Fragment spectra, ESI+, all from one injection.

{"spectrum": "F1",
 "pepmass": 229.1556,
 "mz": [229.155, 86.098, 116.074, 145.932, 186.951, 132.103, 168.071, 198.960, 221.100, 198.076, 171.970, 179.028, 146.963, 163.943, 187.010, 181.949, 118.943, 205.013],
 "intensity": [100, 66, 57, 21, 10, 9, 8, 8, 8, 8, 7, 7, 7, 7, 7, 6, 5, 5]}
Composition C11H21N2O3+; not identified further. A better scan would help confirm this. Much of the strong signal is not assigned to this ion. Elutes at 2.1 min.

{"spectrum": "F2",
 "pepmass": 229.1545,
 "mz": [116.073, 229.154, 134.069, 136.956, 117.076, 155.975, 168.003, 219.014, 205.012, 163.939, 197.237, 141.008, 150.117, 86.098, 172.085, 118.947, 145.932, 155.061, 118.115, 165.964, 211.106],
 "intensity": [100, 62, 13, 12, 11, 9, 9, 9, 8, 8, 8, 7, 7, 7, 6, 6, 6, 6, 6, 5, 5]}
Likely formula C11H20N2O3 ([M+H]+, ion C11H21N2O3+). Much of the strong signal is not assigned to this ion. Elutes at 2.2 min.

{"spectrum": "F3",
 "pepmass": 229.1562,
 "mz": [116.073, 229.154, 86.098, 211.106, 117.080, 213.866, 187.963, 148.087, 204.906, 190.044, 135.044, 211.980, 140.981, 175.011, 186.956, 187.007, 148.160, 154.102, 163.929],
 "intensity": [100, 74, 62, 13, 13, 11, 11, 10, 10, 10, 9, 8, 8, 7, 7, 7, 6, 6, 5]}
Composition C11H21N2O3+; not identified further. A better scan would help confirm this. Much of the strong signal is not assigned to this ion. Elutes at 2.2 min.

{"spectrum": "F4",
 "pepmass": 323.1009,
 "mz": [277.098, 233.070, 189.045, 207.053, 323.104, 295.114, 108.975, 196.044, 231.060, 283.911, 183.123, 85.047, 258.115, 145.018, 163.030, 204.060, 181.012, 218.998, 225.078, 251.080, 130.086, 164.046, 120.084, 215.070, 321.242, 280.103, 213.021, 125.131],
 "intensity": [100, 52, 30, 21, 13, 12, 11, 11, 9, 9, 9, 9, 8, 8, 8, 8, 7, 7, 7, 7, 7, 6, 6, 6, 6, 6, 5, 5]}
Tentative composition C18H15N2O4+. A better scan would help confirm this. Elutes at 2.2 min.

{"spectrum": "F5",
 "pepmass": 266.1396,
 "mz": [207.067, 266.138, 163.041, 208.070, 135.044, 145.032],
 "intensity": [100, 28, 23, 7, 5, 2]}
Composition C14H20NO4+; not identified further. A better scan would help confirm this. Much of the strong signal is not assigned to this ion. Elutes at 2.2 min.

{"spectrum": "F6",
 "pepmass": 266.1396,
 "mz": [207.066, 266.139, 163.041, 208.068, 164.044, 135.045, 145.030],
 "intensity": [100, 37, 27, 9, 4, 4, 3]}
Mass differences fit C3H9N to 207.066. Tentative composition C14H20NO4+. A better scan would help confirm this. Elutes at 2.2 min.

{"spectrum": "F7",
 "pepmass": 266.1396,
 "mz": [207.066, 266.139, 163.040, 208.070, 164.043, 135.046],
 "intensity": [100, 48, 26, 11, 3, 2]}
Mass differences fit C3H9N to 207.066. Tentative composition C14H20NO4+. Class: Carboxylic acids and derivatives. A better scan would help confirm this. Elutes at 2.2 min.

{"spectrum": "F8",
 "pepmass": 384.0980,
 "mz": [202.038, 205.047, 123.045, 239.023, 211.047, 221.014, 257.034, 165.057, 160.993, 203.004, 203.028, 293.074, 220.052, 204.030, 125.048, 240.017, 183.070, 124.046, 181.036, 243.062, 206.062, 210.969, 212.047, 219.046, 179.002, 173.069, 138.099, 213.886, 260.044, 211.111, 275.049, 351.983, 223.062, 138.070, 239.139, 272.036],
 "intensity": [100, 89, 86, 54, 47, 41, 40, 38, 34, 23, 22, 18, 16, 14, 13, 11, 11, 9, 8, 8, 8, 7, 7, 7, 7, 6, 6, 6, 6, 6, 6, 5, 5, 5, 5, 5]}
Ranked ion formulas (unconfirmed): C17H17F3N3O2S+ (score 0.49, explains 100%). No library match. Elutes at 2.3 min.

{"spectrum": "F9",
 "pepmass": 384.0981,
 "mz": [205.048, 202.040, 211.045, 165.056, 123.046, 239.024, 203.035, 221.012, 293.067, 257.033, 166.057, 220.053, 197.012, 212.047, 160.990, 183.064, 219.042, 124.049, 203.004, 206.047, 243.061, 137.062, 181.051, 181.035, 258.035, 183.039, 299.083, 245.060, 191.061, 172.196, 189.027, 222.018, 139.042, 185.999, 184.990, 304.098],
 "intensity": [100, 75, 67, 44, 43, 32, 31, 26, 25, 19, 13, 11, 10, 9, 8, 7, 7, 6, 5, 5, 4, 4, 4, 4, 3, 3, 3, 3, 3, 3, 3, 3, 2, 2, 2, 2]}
No formula scored well. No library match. Elutes at 2.3 min.

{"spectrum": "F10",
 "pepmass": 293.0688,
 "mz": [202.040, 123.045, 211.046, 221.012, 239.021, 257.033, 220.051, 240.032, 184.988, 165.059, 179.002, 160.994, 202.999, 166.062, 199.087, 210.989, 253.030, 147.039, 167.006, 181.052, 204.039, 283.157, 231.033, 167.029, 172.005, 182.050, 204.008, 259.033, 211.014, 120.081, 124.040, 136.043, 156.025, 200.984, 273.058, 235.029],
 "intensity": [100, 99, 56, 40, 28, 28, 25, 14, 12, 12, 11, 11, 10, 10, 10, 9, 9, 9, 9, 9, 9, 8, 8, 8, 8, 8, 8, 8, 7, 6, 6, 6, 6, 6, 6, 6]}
Low-mass fragments fit 124.040 C6H6NO2+, 120.081 C8H10N+. No formula scored well. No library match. Elutes at 2.4 min.

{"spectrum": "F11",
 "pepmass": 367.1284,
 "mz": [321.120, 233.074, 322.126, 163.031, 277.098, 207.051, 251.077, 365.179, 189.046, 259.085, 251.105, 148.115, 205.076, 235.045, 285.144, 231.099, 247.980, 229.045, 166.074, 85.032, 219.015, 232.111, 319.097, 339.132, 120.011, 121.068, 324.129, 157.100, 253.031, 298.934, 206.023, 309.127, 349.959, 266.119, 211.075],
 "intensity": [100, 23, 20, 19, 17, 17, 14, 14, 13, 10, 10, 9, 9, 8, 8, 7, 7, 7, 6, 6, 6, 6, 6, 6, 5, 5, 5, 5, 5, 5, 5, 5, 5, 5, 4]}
Tentative composition C20H19N2O5+. A better scan would help confirm this. Elutes at 2.4 min.

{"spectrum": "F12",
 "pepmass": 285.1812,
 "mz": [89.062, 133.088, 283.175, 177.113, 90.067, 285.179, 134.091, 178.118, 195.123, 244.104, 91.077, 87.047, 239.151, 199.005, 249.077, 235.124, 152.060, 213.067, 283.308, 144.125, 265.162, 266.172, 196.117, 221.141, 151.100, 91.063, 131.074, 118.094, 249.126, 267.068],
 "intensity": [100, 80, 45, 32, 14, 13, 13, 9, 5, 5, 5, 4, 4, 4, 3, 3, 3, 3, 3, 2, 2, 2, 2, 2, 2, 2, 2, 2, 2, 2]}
Tentative composition C14H25N2O4+. This ion alone may not settle the call. Elutes at 2.4 min.

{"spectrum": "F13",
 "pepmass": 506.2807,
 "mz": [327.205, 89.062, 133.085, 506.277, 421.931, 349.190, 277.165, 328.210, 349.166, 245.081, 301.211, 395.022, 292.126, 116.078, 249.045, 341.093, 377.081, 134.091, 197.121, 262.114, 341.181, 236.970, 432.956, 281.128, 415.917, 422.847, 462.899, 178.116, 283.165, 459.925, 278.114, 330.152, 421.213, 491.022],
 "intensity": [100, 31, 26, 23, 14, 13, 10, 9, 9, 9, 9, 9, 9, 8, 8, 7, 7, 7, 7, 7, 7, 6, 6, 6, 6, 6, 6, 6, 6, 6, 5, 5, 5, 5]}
Composition C20H44NO13+; not identified further. A better scan would help confirm this. Elutes at 2.4 min.

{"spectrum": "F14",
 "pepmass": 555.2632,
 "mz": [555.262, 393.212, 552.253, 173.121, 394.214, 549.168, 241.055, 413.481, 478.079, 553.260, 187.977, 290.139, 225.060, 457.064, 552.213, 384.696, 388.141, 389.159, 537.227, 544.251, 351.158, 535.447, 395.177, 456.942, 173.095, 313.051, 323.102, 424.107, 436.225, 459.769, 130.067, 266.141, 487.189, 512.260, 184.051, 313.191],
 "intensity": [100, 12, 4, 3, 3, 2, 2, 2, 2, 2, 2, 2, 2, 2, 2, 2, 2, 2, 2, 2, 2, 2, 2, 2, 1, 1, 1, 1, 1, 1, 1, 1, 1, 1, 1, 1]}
Mass differences fit C6H10O5 to 393.212. Tentative composition C22H44NaO14+. This ion alone may not settle the call. Elutes at 2.6 min.

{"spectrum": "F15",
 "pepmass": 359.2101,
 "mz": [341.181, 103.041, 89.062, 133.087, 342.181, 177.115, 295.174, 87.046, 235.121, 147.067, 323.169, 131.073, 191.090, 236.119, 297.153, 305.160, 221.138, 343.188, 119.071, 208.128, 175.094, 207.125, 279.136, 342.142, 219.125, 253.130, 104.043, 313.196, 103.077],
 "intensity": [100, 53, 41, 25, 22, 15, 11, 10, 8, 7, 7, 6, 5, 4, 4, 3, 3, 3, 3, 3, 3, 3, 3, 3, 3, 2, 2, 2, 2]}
Probably not a sample metabolite as such: magnesium adduct ion, MgC17H35O4S+. Elutes at 2.6 min.

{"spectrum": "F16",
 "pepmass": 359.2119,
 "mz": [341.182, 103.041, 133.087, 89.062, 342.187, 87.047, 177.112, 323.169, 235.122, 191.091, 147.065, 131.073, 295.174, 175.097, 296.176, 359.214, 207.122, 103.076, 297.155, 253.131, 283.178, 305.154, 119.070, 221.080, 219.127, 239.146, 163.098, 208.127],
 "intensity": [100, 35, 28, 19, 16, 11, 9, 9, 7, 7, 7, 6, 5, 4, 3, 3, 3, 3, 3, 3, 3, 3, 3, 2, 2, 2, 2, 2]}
Probably not a sample metabolite as such: magnesium adduct ion, MgC17H35O4S+. Elutes at 2.6 min.

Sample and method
Sample origin: Homo sapiens
MS platform: maXis
Study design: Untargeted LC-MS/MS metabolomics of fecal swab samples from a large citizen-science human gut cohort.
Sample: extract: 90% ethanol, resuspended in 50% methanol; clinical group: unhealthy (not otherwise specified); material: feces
Data set: AmericanGut3K dataset
Tags: Fecal
Repository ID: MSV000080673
